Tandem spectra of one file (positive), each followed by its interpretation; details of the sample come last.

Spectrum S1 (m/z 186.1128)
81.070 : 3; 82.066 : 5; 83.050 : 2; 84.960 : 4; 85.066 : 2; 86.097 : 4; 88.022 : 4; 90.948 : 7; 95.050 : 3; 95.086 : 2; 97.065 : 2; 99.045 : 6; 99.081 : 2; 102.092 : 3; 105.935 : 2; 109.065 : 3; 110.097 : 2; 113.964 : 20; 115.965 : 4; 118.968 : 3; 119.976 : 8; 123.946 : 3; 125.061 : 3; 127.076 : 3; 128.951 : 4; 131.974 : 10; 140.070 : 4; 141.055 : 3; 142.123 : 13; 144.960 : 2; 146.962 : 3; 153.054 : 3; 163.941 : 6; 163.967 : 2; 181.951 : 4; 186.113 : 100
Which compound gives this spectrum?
The ion is C9H16NO3+. This scan alone may not settle the call. RT 0.5 min.

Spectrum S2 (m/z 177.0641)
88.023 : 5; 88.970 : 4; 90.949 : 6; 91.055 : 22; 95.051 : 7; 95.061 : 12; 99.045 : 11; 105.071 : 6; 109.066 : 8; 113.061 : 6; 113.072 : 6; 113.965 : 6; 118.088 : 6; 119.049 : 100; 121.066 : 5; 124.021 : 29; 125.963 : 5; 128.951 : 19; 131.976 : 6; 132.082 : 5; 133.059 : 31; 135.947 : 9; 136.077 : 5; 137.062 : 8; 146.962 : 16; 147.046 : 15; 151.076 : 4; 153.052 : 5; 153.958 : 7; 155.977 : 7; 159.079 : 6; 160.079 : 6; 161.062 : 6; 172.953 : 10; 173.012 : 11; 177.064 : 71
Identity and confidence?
Fragments with one fitting formula: 99.045 C5H7O2+, 95.061 C5H7N2+. RT 0.6 min.

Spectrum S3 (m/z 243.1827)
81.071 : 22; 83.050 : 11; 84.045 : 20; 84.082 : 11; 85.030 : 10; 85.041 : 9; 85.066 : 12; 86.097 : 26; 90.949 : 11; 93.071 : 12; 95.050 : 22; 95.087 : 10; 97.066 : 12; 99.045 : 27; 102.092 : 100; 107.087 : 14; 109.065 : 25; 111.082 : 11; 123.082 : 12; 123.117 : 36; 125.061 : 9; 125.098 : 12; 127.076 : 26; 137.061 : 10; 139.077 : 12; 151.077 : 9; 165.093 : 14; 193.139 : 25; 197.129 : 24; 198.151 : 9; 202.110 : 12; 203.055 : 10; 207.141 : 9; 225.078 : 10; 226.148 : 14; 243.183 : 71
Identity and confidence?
Fragments with one fitting formula: 123.117 C9H15+, 102.092 C5H12NO+, 86.097 C5H12N+, 84.045 C4H6NO+, 81.071 C6H9+. Often a marker: 86.097 (leucine or isoleucine immonium), 84.045 (glutamate or glutamine fragment); isomers are possible. RT 0.6 min.

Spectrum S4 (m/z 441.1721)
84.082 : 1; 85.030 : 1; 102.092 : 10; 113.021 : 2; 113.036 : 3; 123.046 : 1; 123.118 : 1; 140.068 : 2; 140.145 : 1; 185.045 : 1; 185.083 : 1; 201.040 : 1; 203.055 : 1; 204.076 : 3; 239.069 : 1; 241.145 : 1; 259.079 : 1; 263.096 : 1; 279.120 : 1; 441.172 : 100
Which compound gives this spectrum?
Neutral losses: C6H10O5 to 279.120. Fragments with one fitting formula: 102.092 C5H12NO+. RT 1.9 min.

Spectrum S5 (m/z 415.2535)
81.071 : 6 (C6H9+); 84.081 : 4; 87.045 : 6 (C4H7O2+); 89.060 : 100 (C4H9O2+ from *CCOCCO); 90.064 : 5; 99.045 : 4 (C5H7O2+); 102.092 : 6; 115.039 : 4 (C5H7O3+); 123.117 : 23 (C9H15+); 133.086 : 62 (C6H13O3+ from *CCOCCOCCO); 134.089 : 5; 159.065 : 18 (C7H11O4+); 176.092 : 4; 177.112 : 15 (C8H17O4+ from *CCOCCOCCOCCO); 202.107 : 10; 216.123 : 74; 217.127 : 5
Which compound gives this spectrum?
[M+H]+ of C18H38O10, probably Nonaethylene glycol, OCCOCCOCCOCCOCCOCCOCCOCCOCCO. (p = 0.86). RT 2.2 min.
Ranked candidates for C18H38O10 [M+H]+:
- Nonaethylene glycol, OCCOCCOCCOCCOCCOCCOCCOCCOCCO: 86%
- not listed: 14%

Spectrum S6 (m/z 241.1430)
81.070 : 6 (C6H9+); 83.050 : 7 (C5H7O+); 85.065 : 4 (C5H9O+); 93.070 : 6 (C7H9+); 95.050 : 7 (C6H7O+); 95.086 : 5 (C7H11+); 97.065 : 5 (C6H9O+); 99.045 : 100 (C5H7O2+); 100.048 : 7; 102.092 : 7; 107.086 : 34 (C8H11+); 109.065 : 8 (C7H9O+); 119.086 : 4 (C9H11+); 121.101 : 6 (C9H13+); 123.081 : 7; 123.117 : 5 (C9H15+); 125.096 : 44; 126.100 : 4; 127.075 : 5 (C7H11O2+); 133.101 : 5 (C10H13+); 137.096 : 5 (C9H13O+); 143.107 : 7 (C8H15O2+); 149.096 : 5 (C10H13O+); 153.091 : 5 (C9H13O2+); 163.112 : 5 (C11H15O+); 165.091 : 7 (C10H13O2+); 193.138 : 4; 205.122 : 4 (C13H17O2+); 207.138 : 4; 223.132 : 5; 241.142 : 5 (precursor)
Best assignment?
Likely formula C13H20O4 ([M+H]+, ion C13H21O4+). (p = 0.83). RT 2.4 min.
Ranked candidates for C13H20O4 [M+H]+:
- 6,6-dimethylundecane-2,5,7,10-tetrone, CC(=O)CCC(=O)C(C)(C)C(=O)CCC(C)=O (in silico): 13%
- tridecane-2,5,9,12-tetrone, CC(=O)CCC(=O)CCCC(=O)CCC(C)=O: 8%
- CC12CCC3(OO1)C(C)(C)CCC(=O)C3(C)O2: 3%
- not listed: 76%

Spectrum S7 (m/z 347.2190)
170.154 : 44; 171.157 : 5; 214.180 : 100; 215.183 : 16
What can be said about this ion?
Best ion formula, uncertain: C19H32NaO4+. This spectrum alone may not be enough to confirm it. Much of the strong signal is not assigned to this ion. RT 2.8 min.

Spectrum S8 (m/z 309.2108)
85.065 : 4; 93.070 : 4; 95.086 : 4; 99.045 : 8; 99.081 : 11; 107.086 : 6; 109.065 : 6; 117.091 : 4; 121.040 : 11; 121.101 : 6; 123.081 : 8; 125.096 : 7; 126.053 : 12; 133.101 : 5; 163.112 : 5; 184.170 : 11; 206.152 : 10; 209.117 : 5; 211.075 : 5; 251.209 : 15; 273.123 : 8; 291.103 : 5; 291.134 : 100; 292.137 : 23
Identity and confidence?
Fragments with one fitting formula: 121.101 C9H13+, 109.065 C7H9O+, 107.086 C8H11+, 99.081 C6H11O+, 99.045 C5H7O2+. RT 2.9 min.

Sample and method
Organism or sample type: Homo sapiens
Acquired on: Q Exactive
Preparation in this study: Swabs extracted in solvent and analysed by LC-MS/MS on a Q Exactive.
Material: skin swab
Title: MS Group 3 through 3
Tags: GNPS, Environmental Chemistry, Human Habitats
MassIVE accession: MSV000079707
